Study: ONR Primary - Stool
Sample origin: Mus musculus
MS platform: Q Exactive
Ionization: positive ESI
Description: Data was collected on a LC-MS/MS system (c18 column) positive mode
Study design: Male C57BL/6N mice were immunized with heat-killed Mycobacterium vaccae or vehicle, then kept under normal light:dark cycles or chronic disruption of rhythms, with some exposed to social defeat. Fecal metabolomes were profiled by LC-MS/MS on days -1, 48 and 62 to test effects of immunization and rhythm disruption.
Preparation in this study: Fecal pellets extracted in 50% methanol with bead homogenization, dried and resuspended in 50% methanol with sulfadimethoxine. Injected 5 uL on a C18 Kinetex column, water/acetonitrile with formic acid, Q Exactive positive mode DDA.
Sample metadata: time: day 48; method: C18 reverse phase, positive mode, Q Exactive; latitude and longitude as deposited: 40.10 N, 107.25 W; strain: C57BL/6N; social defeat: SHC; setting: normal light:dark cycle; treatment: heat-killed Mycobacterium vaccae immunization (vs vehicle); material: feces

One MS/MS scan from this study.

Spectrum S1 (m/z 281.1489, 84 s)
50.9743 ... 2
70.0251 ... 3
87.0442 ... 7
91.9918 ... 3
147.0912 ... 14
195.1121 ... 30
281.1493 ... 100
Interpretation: Peaks explained: 195.1121 C10H15N2O2+, 147.0912 C9H11N2+, 87.0442 C4H7O2+. C14H21N2O4+; most likely C14H20N2O4 as [M+H]+. No structure assigned.
Candidates for C14H20N2O4 [M+H]+, with the chance of each: 7% COC(=O)CCn1cc2c(n1)C(C)(C)CC(C(=O)O)C2; 3% COC(=O)CCn1nc2c(c1C)CC1(CC2)OCCO1; 90% other
